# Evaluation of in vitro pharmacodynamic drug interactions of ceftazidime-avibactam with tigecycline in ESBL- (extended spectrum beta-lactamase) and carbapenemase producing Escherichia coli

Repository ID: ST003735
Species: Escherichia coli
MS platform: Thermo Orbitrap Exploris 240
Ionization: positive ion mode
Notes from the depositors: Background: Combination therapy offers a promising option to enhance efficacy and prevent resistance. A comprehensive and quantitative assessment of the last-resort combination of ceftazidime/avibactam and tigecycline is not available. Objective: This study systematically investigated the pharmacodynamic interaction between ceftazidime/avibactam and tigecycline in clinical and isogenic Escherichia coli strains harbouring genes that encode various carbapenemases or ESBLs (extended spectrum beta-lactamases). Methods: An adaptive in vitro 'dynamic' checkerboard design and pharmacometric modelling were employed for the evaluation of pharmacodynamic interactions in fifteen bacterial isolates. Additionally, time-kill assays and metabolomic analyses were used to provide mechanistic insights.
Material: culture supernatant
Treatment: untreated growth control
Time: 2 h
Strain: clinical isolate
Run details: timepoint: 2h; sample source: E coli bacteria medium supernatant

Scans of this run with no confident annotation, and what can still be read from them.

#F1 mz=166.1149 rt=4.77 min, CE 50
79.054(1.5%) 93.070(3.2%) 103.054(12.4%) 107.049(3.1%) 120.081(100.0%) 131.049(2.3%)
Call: No confident match or formula. The spectrum may be mixed.

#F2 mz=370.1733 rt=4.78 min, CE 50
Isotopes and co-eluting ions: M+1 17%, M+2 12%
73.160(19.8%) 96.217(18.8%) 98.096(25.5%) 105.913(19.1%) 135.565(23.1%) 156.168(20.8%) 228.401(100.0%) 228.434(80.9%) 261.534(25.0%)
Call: The ion is C15H29KN3O5+. Another ion of the same compound would help confirm this. Much of the strong signal is not assigned to this ion.

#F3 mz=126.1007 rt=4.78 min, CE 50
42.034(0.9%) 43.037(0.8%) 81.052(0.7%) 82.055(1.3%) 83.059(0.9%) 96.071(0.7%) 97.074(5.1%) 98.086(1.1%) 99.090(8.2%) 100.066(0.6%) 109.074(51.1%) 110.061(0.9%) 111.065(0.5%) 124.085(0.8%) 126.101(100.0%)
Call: Precursor loses NH3 to 109.074, HCN to 99.090.

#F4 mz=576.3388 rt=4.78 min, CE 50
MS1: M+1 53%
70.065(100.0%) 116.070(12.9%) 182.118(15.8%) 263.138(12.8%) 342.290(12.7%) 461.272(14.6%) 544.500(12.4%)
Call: Ion C29H46N5O7+, likely [M+H]+ of C29H45N5O7; structure open. This scan alone may not settle the call.
Annotated peaks: 342.290 C22H36N3+; 263.138 C14H19N2O3+; 182.118 C10H16NO2+; 116.070 C5H10NO2+; 70.065 C4H8N+

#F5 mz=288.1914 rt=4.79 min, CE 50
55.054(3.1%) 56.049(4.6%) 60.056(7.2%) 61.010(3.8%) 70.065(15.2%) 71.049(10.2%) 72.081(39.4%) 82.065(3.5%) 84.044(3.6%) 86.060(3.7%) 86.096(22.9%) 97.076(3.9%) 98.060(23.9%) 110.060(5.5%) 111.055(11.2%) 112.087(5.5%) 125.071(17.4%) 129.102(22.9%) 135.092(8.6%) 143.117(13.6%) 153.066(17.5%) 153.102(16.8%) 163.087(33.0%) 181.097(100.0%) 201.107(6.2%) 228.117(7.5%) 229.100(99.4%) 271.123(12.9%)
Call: The ion is C13H26N3O4+. This scan alone may not settle the call. The spectrum may be mixed.

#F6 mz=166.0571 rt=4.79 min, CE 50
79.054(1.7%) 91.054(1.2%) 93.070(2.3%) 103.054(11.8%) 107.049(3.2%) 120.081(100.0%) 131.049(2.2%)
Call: Small ions: 120.081 C8H10N+, 103.054 C8H7+. Often a marker: 120.081 (phenylalanine immonium); isomers are possible. The spectrum may be mixed.

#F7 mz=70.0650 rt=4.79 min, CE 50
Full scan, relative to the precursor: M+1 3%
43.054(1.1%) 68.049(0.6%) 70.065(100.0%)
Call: The ion is C4H8N+.
Annotated peaks: 70.065 C4H8N+ (precursor); 43.054 C3H7+ (loss of HCN)

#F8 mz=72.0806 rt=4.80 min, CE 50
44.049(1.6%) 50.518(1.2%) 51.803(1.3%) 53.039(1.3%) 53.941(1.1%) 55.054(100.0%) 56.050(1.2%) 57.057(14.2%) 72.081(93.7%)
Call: The ion is C4H10N+. May be an in-source fragment.
Annotated peaks: 72.081 C4H10N+ (precursor); 55.054 C4H7+ (loss of NH3)

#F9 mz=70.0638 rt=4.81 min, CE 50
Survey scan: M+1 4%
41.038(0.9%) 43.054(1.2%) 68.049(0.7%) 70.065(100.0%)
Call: Tentative composition C4H8N+.
Annotated peaks: 70.065 C4H8N+ (precursor); 43.054 C3H7+ (loss of HCN); 41.038 C3H5+ (loss of CH3N)

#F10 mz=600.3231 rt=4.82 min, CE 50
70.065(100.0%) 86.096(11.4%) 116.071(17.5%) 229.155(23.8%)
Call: Tentative composition C27H46N5O10+.
Annotated peaks: 229.155 C11H21N2O3+; 116.071 C5H10NO2+; 86.096 C5H12N+; 70.065 C4H8N+

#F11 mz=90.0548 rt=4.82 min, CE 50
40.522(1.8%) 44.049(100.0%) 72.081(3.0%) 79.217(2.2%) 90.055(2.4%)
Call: The ion is C3H8NO2+. Likely class: Carboxylic acids and derivatives. May be an in-source fragment.
Annotated peaks: 90.055 C3H8NO2+ (precursor); 44.049 C2H6N+ (loss of CH2O2)

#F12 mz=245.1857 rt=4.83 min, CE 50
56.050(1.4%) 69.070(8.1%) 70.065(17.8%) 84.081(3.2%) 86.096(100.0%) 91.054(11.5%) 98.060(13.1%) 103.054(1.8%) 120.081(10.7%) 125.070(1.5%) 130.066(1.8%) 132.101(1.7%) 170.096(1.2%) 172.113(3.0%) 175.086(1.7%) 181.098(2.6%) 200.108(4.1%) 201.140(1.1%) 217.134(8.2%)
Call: [M+H]+ of C12H24N2O3; a weak lead is H-Leu-Ile-OH, CCC(C)C(NC(=O)C(N)CC(C)C)C(=O)O or something close to it. Likely class: Carboxylic acids and derivatives.
Annotated peaks: 120.081 C8H10N+; 98.060 C5H8NO+; 91.054 C7H7+; 86.096 C5H12N+; 70.065 C4H8N+; 69.070 C5H9+

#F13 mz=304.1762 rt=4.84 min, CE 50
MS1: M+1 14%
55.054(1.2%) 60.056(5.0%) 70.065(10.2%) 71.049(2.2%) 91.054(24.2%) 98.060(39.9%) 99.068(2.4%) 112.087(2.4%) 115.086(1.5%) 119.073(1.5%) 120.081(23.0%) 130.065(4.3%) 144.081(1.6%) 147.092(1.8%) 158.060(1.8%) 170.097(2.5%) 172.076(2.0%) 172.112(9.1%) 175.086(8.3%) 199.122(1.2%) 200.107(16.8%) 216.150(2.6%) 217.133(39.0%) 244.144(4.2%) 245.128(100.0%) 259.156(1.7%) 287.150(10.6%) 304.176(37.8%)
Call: [M+H]+ of C15H21N5O2; probably N=C(N)NCCCC1NC(=O)C(Cc2ccccc2)NC1=O or a near isomer. Likely class: Carboxylic acids and derivatives.
Ranked candidates for C15H21N5O2 [M+H]+: N=C(N)NCCCC1NC(=O)C(Cc2ccccc2)NC1=O, p=0.76; something else, p=0.24
Annotated peaks: 304.176 C15H22N5O2+ (precursor); 287.150 C15H19N4O2+ (loss of NH3); 245.128 C14H17N2O2+ (loss of CH5N3); 244.144 C14H18N3O+ (loss of CH4N2O); 217.133 C13H17N2O+ (loss of C2H5N3O); 200.107 C13H14NO+; 175.086 C10H11N2O+; 172.112 C12H14N+; 130.065 C9H8N+; 120.081 C8H10N+; 98.060 C5H8NO+; 91.054 C7H7+; 70.065 C4H8N+

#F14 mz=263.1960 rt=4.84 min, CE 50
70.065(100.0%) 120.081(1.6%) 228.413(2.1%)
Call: The ion is C12H27N2O4+. Another ion of the same compound would help confirm this. The spectrum may be mixed.
Annotated peaks: 70.065 C4H8N+

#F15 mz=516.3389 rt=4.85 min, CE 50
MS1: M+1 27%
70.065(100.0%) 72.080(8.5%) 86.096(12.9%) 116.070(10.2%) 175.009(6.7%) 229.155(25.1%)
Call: Small ions: 116.070 C5H10NO2+, 86.096 C5H12N+, 72.080 C4H10N+, 70.065 C4H8N+. Often a marker: 70.065 (proline immonium); isomers are possible.

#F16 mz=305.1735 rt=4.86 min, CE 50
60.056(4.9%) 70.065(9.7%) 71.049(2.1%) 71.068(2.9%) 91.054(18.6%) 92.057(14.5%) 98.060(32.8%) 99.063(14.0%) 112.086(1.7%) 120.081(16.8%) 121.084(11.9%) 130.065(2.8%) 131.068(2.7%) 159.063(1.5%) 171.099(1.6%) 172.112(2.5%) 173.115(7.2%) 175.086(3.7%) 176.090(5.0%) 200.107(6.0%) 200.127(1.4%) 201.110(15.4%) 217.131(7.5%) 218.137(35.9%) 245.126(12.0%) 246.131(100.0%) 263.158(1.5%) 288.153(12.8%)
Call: Small ions: 120.081 C8H10N+, 98.060 C5H8NO+, 91.054 C7H7+, 70.065 C4H8N+. Often a marker: 120.081 (phenylalanine immonium), 91.054 (benzyl or tropylium); isomers are possible. The spectrum may be mixed.

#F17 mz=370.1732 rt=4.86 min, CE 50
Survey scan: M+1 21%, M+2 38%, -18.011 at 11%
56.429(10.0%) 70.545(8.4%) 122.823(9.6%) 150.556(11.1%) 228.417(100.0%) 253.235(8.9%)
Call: The ion is C15H29KN3O5+. Another ion of the same compound would help confirm this. Much of the strong signal is not assigned to this ion.

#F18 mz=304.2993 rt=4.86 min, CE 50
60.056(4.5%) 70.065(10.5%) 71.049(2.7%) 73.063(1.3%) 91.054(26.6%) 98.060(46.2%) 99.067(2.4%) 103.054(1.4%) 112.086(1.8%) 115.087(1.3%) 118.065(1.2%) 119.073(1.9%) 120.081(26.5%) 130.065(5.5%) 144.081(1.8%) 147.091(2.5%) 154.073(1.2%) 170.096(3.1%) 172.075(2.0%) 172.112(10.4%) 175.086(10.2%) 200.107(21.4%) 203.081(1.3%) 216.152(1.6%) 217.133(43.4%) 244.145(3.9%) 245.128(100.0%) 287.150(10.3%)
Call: Tentative composition C21H38N+. Much of the strong signal is not assigned to this ion. The spectrum may be mixed.

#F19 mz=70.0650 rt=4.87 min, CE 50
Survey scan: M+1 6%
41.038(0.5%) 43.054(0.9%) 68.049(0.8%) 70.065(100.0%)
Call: The ion is C4H8N+.
Annotated peaks: 70.065 C4H8N+ (precursor); 43.054 C3H7+ (loss of HCN); 41.038 C3H5+ (loss of CH3N)
